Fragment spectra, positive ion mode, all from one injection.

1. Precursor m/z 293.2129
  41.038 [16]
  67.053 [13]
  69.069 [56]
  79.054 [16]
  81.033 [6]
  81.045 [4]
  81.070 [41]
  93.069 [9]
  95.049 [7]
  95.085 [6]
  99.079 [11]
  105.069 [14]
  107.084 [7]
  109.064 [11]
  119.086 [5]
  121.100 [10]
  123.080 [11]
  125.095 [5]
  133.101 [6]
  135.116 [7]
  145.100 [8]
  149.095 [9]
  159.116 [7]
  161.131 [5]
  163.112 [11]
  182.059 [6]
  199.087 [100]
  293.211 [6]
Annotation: C18H29O3+; most likely C18H28O3 as [M+H]+. No structure assigned. Observed at 277 s.
Annotated peaks: 41.038 C3H5+; 67.053 C5H7+; 69.069 C5H9+; 79.054 C6H7+; 81.033 C5H5O+; 81.070 C6H9+; 93.069 C7H9+; 95.049 C6H7O+; 95.085 C7H11+; 99.079 C6H11O+; 105.069 C8H9+; 109.064 C7H9O+; 119.086 C9H11+; 121.100 C9H13+; 123.080 C8H11O+; 125.095 C8H13O+; 133.101 C10H13+; 135.116 C10H15+; 149.095 C10H13O+; 159.116 C12H15+; 161.131 C12H17+; 163.112 C11H15O+; 293.211 precursor

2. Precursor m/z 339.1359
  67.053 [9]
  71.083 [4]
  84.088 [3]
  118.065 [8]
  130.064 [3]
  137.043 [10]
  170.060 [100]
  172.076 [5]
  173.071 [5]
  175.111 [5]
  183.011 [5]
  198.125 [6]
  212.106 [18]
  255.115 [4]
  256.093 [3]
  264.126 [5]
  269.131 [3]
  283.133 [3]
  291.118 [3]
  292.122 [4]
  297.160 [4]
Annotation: C19H19N2O4+; most likely C19H18N2O4 as [M+H]+. No structure assigned. Observed at 281 s.
Annotated peaks: 67.053 C5H7+; 118.065 C8H8N+; 170.060 C11H8NO+; 172.076 C11H10NO+; 173.071 C10H9N2O+; 175.111 C12H15O+; 212.106 C14H14NO+

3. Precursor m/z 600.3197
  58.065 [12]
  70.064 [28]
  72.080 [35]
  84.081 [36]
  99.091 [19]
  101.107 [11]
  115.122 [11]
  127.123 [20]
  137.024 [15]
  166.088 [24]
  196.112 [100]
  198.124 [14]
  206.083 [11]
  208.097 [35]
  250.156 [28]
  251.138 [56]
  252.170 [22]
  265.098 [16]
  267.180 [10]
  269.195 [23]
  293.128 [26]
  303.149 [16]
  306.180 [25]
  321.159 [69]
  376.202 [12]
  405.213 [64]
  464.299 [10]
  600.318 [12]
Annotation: Small ions: 127.123 C7H15N2+, 115.122 C6H15N2+, 101.107 C5H13N2+, 99.091 C5H11N2+, 84.081 C5H10N+, 72.080 C4H10N+, 70.064 C4H8N+, 58.065 C3H8N+. Often a marker: 84.081 (lysine or pipecolate immonium), 70.064 (proline immonium); isomers are possible. Formula: undetermined. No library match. Observed at 282 s.

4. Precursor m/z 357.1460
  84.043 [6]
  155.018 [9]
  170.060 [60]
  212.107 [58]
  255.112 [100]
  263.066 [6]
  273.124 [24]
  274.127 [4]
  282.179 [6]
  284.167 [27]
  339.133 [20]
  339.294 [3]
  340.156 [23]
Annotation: Best ion formula, uncertain: C19H21N2O5+. Observed at 283 s.
Annotated peaks: 84.043 C4H6NO+; 170.060 C11H8NO+; 212.107 C14H14NO+; 255.112 C15H15N2O2+; 263.066 C12H11N2O5+ loss of C7H10; 273.124 C15H17N2O3+ loss of C4H4O2; 339.133 C19H19N2O4+ loss of H2O
Structure candidates for C19H20N2O5 [M+H]+, most likely first: CC(=O)CC(=O)N1C(=O)C2C(Cc3cccc4c3C2(O)C(=O)N4)C1(C)C (in silico), p=0.15; none of these, p=0.85

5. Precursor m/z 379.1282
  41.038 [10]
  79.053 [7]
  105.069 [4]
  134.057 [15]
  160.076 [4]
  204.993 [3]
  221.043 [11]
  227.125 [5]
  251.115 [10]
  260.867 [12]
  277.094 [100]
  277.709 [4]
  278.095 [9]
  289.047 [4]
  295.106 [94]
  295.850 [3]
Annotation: C19H20N2NaO5+; most likely C19H20N2O5 as [M+Na]+. No structure assigned. This ion alone may not settle the call. Observed at 285 s.
Annotated peaks: 41.038 C3H5+; 79.053 C6H7+; 134.057 C6H9NNaO+; 221.043 C11H9O5+; 251.115 C14H16N2NaO+; 277.094 C15H14N2NaO2+

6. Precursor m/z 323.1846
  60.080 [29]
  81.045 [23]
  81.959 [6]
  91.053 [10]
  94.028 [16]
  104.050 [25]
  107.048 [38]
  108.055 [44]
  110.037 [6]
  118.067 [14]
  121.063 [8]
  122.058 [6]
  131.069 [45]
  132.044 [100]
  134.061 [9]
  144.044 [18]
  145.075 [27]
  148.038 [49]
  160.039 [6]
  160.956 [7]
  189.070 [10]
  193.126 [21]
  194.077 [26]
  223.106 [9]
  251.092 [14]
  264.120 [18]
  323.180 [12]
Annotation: Composition C16H28NaO5+; not identified further. This ion alone may not settle the call. Some main peaks are unassigned, so the spectrum may be mixed. Observed at 286 s.

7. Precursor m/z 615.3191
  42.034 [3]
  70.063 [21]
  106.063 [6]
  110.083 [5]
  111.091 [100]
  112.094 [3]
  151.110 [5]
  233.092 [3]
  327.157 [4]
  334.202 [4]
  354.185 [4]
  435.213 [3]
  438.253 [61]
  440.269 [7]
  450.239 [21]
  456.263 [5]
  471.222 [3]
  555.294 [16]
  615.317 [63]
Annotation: Mass differences fit C2H4O2 to 555.294. Small ions: 111.091 C6H11N2+. Formula: undetermined. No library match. Observed at 287 s.

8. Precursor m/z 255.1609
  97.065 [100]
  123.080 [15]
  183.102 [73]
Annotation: C14H23O4+; most likely C14H22O4 as [M+H]+. No structure assigned. Observed at 290 s.
Annotated peaks: 97.065 C6H9O+; 123.080 C8H11O+; 183.102 C10H15O3+ loss of C4H8O

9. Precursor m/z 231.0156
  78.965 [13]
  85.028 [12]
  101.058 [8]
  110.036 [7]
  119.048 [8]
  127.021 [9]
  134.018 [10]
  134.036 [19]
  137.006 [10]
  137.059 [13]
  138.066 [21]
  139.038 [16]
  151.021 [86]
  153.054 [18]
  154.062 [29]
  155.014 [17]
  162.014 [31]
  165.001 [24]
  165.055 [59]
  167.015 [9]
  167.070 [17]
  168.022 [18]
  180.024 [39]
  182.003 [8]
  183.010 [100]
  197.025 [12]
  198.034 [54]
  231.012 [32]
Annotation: Mass differences fit H2S to 197.025, CH4S to 183.010. Formula candidates: C9H11O3S2+ (79% of fragment height). Top candidate: [M+H]+ of C9H10O3S2. Under C9H11O3S2+: fragments: 197.025 C9H9O3S+, 183.010 C8H7O3S+, 167.070 C9H11O3+, 167.015 C8H7O2S+, 165.055 C9H9O3+, 165.001 C8H5O2S+, 153.054 C8H9O3+, 151.021 C8H7OS+, 139.038 C7H7O3+, 137.059 C8H9O2+, 127.021 C6H7OS+, 119.048 C8H7O+, 101.058 C5H9O2+, 85.028 C4H5O2+. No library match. Observed at 300 s.

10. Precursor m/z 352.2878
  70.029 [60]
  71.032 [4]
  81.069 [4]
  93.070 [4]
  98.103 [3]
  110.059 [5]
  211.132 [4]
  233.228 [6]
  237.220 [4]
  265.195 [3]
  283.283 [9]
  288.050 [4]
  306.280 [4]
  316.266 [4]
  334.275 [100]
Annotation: Best ion formula, uncertain: C21H38NO3+. Observed at 302 s.
Annotated peaks: 70.029 C3H4NO+; 93.070 C7H9+; 110.059 C6H8NO+; 334.275 C21H36NO2+ loss of H2O

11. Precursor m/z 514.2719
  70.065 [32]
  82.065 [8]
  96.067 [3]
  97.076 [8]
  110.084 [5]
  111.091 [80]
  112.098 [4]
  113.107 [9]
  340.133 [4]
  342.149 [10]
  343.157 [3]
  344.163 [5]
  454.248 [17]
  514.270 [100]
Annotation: Mass differences fit C2H4O2 to 454.248. Small ions: 113.107 C6H13N2+, 111.091 C6H11N2+, 97.076 C5H9N2+, 82.065 C5H8N+, 70.065 C4H8N+. Often a marker: 70.065 (proline immonium); isomers are possible. Formula: undetermined. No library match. Observed at 305 s.

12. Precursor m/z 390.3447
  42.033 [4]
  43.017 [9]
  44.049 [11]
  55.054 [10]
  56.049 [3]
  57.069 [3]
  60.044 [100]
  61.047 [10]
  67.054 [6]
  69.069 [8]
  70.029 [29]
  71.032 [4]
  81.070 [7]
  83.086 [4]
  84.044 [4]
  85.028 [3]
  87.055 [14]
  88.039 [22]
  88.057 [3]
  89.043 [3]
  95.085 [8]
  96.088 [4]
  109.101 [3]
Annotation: Small ions: 95.085 C7H11+, 88.039 C3H6NO2+, 87.055 C3H7N2O+, 81.070 C6H9+, 70.029 C3H4NO+, 69.069 C5H9+, 67.054 C5H7+, 60.044 C2H6NO+, 55.054 C4H7+, 44.049 C2H6N+, 43.017 C2H3O+. Formula: undetermined. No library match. Observed at 307 s.

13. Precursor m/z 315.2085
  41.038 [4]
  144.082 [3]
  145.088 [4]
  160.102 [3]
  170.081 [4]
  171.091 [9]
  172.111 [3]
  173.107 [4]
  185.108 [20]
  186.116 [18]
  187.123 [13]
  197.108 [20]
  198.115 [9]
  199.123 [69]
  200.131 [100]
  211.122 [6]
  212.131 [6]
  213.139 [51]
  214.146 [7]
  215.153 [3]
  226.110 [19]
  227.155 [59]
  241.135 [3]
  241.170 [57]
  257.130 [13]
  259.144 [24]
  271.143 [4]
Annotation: C19H27N2O2+; most likely C19H26N2O2 as [M+H]+. No structure assigned. Observed at 310 s.
Annotated peaks: 41.038 C3H5+; 171.091 C11H11N2+; 185.108 C12H13N2+; 186.116 C12H14N2+•; 187.123 C12H15N2+; 199.123 C13H15N2+; 200.131 C13H16N2+•; 211.122 C14H15N2+; 213.139 C14H17N2+; 226.110 C14H14N2O+•; 227.155 C15H19N2+ loss of C4H8O2; 241.170 C16H21N2+ loss of C3H6O2; 259.144 C15H19N2O2+ loss of C4H8; 271.143 C16H19N2O2+ loss of C3H8

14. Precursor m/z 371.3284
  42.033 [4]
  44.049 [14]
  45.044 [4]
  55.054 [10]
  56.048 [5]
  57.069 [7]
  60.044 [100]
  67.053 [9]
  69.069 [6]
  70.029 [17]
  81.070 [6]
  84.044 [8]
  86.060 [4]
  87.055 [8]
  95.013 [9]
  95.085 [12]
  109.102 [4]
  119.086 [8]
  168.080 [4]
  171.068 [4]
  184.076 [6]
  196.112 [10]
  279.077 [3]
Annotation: Composition C21H43N2O3+; not identified further. This scan alone may not settle the call. Observed at 310 s.
Annotated peaks: 44.049 C2H6N+; 55.054 C4H7+; 57.069 C4H9+; 60.044 C2H6NO+; 67.053 C5H7+; 69.069 C5H9+; 70.029 C3H4NO+; 81.070 C6H9+; 84.044 C4H6NO+; 86.060 C4H8NO+; 87.055 C3H7N2O+; 95.013 C5H3O2+; 95.085 C7H11+; 119.086 C9H11+

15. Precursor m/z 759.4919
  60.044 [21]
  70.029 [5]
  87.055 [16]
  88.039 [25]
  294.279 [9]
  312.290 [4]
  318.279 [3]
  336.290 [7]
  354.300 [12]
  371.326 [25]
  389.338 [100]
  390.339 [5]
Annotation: Small ions: 88.039 C3H6NO2+, 87.055 C3H7N2O+, 60.044 C2H6NO+. Formula: undetermined. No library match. Observed at 312 s.

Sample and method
Organisms in the study include: Aspergillus parvulus, Aspergillus christenseniae, Talaromyces islandicus, Penicillium cf. griseofulvum
Instrument: 6545 Q-TOF LC/MS
Dataset: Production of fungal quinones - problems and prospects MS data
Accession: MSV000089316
